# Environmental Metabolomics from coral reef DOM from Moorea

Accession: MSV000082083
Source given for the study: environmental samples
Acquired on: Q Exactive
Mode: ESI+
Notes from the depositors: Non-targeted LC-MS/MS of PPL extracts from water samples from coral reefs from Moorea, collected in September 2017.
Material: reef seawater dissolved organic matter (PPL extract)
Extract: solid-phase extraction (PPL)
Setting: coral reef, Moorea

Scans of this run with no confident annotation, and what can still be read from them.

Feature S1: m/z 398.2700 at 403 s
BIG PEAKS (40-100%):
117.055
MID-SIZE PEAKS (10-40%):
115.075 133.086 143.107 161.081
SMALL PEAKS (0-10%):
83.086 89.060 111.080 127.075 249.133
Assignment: Ranked ion formulas (unconfirmed): C25H36NO3+ (79% of fragment height). Top candidate: [M+H]+ of C25H35NO3. Assuming C25H36NO3+: fragments: 143.107 C8H15O2+, 117.055 C5H9O3+, 115.075 C6H11O2+.

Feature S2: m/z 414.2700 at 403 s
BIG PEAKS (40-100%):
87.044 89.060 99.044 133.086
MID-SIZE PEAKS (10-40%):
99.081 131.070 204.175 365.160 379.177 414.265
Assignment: Tentative composition C18H40NO9+. Estimated probability 0.67.
Peak assignments: 87.044: C4H7O2+; 89.060: C4H9O2+; 99.044: C5H7O2+; 99.081: C6H11O+; 131.070: C6H11O3+; 133.086: C6H13O3+; 204.175: C14H22N+

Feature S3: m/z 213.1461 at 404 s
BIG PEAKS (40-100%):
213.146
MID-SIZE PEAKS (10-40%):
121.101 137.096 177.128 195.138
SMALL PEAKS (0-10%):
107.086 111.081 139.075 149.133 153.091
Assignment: Ion formula C10H22NaO3+; adduct and structure open. This ion alone may not settle the call.

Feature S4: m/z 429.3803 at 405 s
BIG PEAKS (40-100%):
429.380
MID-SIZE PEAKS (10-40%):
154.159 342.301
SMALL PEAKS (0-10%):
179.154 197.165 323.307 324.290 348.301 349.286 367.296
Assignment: Fragments with one fitting formula: 154.159 C10H20N+. Ranked ion formulas (unconfirmed): C23H49N4O3+ (87% of fragment height).

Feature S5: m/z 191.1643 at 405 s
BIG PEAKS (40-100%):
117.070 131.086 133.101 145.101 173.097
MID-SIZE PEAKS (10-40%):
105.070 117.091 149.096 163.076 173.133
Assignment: Fragments with one fitting formula: 117.091 C6H13O2+.

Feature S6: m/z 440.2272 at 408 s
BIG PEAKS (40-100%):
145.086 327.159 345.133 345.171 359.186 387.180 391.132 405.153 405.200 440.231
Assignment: C22H34NO8+; most likely C22H30O8 as [M+NH4]+. No structure assigned. Estimated probability 0.94.
Peak assignments: 145.086: C7H13O3+; 327.159: C20H23O4+; 345.133: C19H21O6+; 345.171: C20H25O5+; 359.186: C21H27O5+; 387.180: C22H27O6+; 440.231: C22H34NO8+ (precursor)

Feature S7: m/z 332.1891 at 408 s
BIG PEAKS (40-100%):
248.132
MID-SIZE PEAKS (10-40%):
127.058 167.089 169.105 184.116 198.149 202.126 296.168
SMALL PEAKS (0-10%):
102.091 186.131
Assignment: C16H30NO4S+; most likely C16H29NO4S as [M+H]+. No structure assigned. Estimated probability 0.90.
Peak assignments: 102.091: C5H12NO+; 127.058: C7H11S+; 167.089: C10H15S+; 169.105: C10H17S+; 184.116: C10H18NS+; 186.131: C10H20NS+; 198.149: C11H20NO2+; 202.126: C10H20NOS+; 248.132: C11H22NO3S+; 296.168: C16H26NO2S+

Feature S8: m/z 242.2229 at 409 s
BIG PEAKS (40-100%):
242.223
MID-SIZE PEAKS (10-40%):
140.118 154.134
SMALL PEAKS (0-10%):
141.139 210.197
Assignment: C13H28N3O+; most likely C13H27N3O as [M+H]+. No structure assigned. Estimated probability 0.86.
Peak assignments: 140.118: C7H14N3+; 141.139: C8H17N2+; 154.134: C8H16N3+; 210.197: C12H24N3+; 242.223: C13H28N3O+ (precursor)

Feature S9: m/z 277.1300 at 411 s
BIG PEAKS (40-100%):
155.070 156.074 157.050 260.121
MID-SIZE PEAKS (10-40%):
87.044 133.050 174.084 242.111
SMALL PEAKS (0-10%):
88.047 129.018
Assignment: [M+H]+ of C12H20O7; a weak lead is Triethyl citrate, CCOC(=O)CC(O)(CC(=O)OCC)C(=O)OCC or something close to it. Estimated probability 0.60.
Structure candidates for C12H20O7 [M+H]+, most likely first: Triethyl citrate, CCOC(=O)CC(O)(CC(=O)OCC)C(=O)OCC (0.20); not listed (0.80)
Peak assignments: 87.044: C4H7O2+; 129.018: C5H5O4+; 133.050: C5H9O4+; 155.070: C8H11O3+; 157.050: C7H9O4+

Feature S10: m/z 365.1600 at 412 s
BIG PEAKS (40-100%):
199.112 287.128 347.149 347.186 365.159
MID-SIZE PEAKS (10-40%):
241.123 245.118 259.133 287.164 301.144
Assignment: Likely calcium adduct ion: CaC14H28N3O4Na+. Estimated probability 0.54.

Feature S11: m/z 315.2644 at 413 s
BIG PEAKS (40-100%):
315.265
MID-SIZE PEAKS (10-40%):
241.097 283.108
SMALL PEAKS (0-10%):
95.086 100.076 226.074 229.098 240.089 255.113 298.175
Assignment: Tentative composition C17H35N2O3+. The call may need more than this one scan.

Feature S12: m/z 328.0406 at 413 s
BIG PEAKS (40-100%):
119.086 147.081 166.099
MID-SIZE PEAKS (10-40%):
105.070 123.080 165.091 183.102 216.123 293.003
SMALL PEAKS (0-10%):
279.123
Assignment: Precursor loses H2O + NH3 to 293.003. Fragments with one fitting formula: 123.080 C8H11O+, 119.086 C9H11+, 105.070 C8H9+. Ranked ion formulas (unconfirmed): C14H15ClNO4S+ (71% of fragment height).

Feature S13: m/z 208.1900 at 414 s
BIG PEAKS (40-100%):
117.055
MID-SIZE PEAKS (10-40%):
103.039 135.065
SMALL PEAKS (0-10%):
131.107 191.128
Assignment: No annotation.

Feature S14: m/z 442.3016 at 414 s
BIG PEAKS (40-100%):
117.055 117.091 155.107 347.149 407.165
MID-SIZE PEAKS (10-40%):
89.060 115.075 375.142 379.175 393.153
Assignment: Ion formula C20H44NO9+; adduct and structure open. This scan alone may not settle the call. Some main peaks are unassigned, so the spectrum may be mixed.

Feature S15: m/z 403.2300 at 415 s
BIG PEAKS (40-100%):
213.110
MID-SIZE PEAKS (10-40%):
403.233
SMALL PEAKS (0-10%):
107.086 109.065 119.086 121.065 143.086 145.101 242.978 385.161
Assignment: Tentative composition C18H36NaO8+. Estimated probability 0.69.
Peak assignments: 213.110: C9H18NaO4+; 403.233: C18H36NaO8+ (precursor)
